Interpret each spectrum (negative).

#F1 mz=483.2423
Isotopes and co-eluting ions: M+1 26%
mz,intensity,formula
51.0784,1,
55.9750,1,
79.9573,25,
96.9601,6,HO4S-
115.9904,1,
136.0528,3,C8H8O2-•
149.0607,20,C9H9O2-
165.0558,3,C9H9O3-
229.0177,17,C9H9O5S-
244.1296,1,
253.2146,1,
255.2329,9,C16H31O2-
353.8724,1,
378.6919,1,
385.2733,3,C25H37O3- (loss of H2O4S)
403.2847,22,C25H39O4- (loss of SO3)
404.2901,2,
468.0779,1,
483.2415,100,precursor
Annotation: Ion C25H39O7S-, likely [M-H]- of C25H40O7S; structure open. Retention time: 13.9 min. Energy setting: 30.
Ranked candidates for C25H40O7S [M-H]-: Cc1c(OS(=O)(=O)O)cc2c(c1C)OC(C)(CCCC(C)CCCC(C)CCC(=O)O)CC2 (in silico), p=13%; none of these, p=87%

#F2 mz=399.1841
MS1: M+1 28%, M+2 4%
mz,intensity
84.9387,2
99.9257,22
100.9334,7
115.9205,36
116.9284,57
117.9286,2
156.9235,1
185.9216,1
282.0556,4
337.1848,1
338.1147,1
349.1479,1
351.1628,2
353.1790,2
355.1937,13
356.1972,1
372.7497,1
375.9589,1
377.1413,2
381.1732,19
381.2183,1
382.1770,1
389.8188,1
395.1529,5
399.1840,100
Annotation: Precursor loses H2O to 381.1732, CO2 to 355.1937. Formula: undetermined. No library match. Retention time: 13.9 min. Energy setting: 30.

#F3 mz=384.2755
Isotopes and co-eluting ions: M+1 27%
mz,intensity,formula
61.9884,100,
67.9032,51,
84.0090,64,C3H2NO2-
94.1330,6,
258.1159,6,
300.2010,6,
300.2628,10,
312.3698,7,
Annotation: Tentative composition C21H38NO5-. This scan alone may not settle the call. Retention time: 13.9 min. Energy setting: 30.

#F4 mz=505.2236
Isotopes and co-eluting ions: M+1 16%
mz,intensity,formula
73.0389,1,
79.9573,13,
80.9651,1,HO3S-
81.9713,1,
102.9231,1,
149.0607,19,C9H9O2-
150.0639,1,
163.0759,1,C10H11O2-
165.0556,1,C9H9O3-
229.0178,14,C9H9O5S-
250.9979,1,
289.0389,1,C11H13O7S-
298.2462,1,
408.3007,1,
410.2450,1,
425.2663,4,C25H38NaO4- (loss of SO3)
505.2238,100,precursor
Annotation: Ion C25H38NaO7S-, likely [M+Na-2H]- of C25H40O7S; structure open. This ion alone may not settle the call. Retention time: 14.0 min. Energy setting: 30.

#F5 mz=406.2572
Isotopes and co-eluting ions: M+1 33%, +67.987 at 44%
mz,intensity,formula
50.0210,2,
73.9685,3,
80.0741,3,
104.9430,3,
319.1881,6,C17H28NaO4- (loss of C4H9NO)
319.2253,100,C18H32NaO3- (loss of C3H5NO2)
321.2408,82,C18H34NaO3- (loss of C3H3NO2)
365.2310,37,C19H34NaO5- (loss of C2H3N)
Annotation: Tentative composition C21H37NNaO5-. This ion alone may not settle the call. Retention time: 14.0 min. Energy setting: 30.

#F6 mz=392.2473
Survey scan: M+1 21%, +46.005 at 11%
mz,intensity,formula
81.9307,2,
95.0246,3,
124.0072,66,C2H6NO3S-
166.0174,12,C4H8NO4S-
185.8947,2,
305.7868,2,
308.1817,3,
392.2466,100,precursor
Annotation: Ion C19H38NO5S-, likely [M-H]- of C19H39NO5S; structure open. Retention time: 14.0 min. Energy setting: 30.
Ranked candidates for C19H39NO5S [M-H]-: CCCCCCCCCCCCCCC(O)CC(=O)NCCS(=O)(=O)O (in silico), p=17%; none of these, p=83%

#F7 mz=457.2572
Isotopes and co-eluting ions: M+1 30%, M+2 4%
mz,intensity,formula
100.1260,3,
112.8813,3,
135.0451,79,C8H7O2-
203.0821,4,
211.0330,4,
396.2280,8,
411.1997,8,
411.2521,100,C24H36NaO4- (loss of CH2O2)
412.2541,9,
Annotation: Tentative composition C25H38NaO6-. This ion alone may not settle the call. Retention time: 14.0 min. Energy setting: 30.

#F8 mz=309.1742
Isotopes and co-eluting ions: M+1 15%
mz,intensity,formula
79.9574,2,
96.9600,31,HO4S-
98.8799,1,
122.9754,1,
227.8493,1,
309.1742,100,precursor
Annotation: Likely C12-ae1s (tentative), CCCCCCCCCCCCOCCOS(=O)(=O)O or a close isomer (C14H30O5S, [M-H]-). Class: Organic sulfuric acids and derivatives. Retention time: 14.0 min. Energy setting: 30.
Ranked candidates for C14H30O5S [M-H]-: C12-ae1s (tentative), CCCCCCCCCCCCOCCOS(=O)(=O)O, p=81%; none of these, p=19%

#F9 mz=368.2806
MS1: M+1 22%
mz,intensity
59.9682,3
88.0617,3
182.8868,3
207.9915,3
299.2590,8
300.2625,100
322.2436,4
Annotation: Tentative composition C21H38NO4-. Some main peaks are unassigned, so the spectrum may be mixed. Retention time: 14.0 min. Energy setting: 30.

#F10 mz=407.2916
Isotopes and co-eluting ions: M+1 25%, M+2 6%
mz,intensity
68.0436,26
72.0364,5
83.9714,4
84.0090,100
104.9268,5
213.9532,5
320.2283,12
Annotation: Ranked ion formulas (unconfirmed): C23H39N2O4- 0.27. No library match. Retention time: 14.0 min. Energy setting: 30.

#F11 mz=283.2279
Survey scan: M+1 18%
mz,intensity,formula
59.0138,89,C2H3O2-
70.6106,6,
73.2855,5,
147.6923,5,
241.5565,5,
283.2278,100,precursor
Annotation: Tentative composition C17H31O3-. This ion alone may not settle the call. Retention time: 14.0 min. Energy setting: 30.

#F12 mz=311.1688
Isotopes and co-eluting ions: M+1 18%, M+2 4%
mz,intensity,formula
170.0043,1,
183.0119,12,C8H7O3S-
184.0163,1,
311.1687,100,precursor
Annotation: Ion C17H27O3S-, likely [M-H]- of C17H28O3S; structure open. Class: Benzene and substituted derivatives. Retention time: 14.0 min. Energy setting: 30.
Ranked candidates for C17H28O3S [M-H]-: 4-undecan-3-ylbenzenesulfonic acid, CCCCCCCCC(CC)c1ccc(S(=O)(=O)O)cc1, p=37%; 4-undecylbenzenesulfonic acid, CCCCCCCCCCCc1ccc(S(=O)(=O)O)cc1, p=10%; C11-LAS, CCCCCCC(CCCC)c1ccc(S(=O)(=O)O)cc1, p=8%; 4-undecan-2-ylbenzenesulfonic acid, CCCCCCCCCC(C)c1ccc(S(=O)(=O)O)cc1, p=4%; none of these, p=41%

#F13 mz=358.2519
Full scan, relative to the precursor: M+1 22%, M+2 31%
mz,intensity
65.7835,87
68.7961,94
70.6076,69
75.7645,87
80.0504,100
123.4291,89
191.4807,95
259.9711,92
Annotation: Tentative composition C20H37ClNO2-. This ion alone may not settle the call. Some main peaks are unassigned, so the spectrum may be mixed. Retention time: 14.0 min. Energy setting: 30.

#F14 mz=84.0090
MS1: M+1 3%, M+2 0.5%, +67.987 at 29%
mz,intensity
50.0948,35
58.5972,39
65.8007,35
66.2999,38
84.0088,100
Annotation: Tentative composition C3H2NO2-. May be an in-source fragment. Some main peaks are unassigned, so the spectrum may be mixed. Retention time: 14.0 min. Energy setting: 30.

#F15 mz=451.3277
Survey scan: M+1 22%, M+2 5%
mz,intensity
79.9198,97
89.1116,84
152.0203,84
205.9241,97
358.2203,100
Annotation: Tentative composition C23H47O8-. This scan alone may not settle the call. Some main peaks are unassigned, so the spectrum may be mixed. Retention time: 14.1 min. Energy setting: 30.

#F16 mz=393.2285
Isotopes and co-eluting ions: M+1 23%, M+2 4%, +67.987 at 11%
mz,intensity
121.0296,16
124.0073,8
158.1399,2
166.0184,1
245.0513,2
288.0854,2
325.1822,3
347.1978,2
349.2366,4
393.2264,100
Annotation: Tentative composition C22H33O6-. Retention time: 14.1 min. Energy setting: 30.

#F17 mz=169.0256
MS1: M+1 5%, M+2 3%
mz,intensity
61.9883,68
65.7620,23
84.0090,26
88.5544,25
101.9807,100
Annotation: Tentative composition C6H5N2O4-. Some main peaks are unassigned, so the spectrum may be mixed. Retention time: 14.1 min. Energy setting: 30.

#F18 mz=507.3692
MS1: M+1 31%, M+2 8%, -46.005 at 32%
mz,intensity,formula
65.0636,12,
78.9590,45,
140.0117,85,C6H4O4-•
163.0768,45,C10H11O2-
461.3639,100,C29H49O4- (loss of CH2O2)
462.3657,15,
Annotation: Tentative composition C30H51O6-. Retention time: 14.1 min. Energy setting: 30.

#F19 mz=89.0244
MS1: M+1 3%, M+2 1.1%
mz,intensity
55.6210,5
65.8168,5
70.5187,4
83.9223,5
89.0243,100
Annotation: Tentative composition C3H5O3-. This scan alone may not settle the call. Retention time: 14.1 min. Energy setting: 30.

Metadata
Acquired on: Thermo Scientific Q Exactive Plus
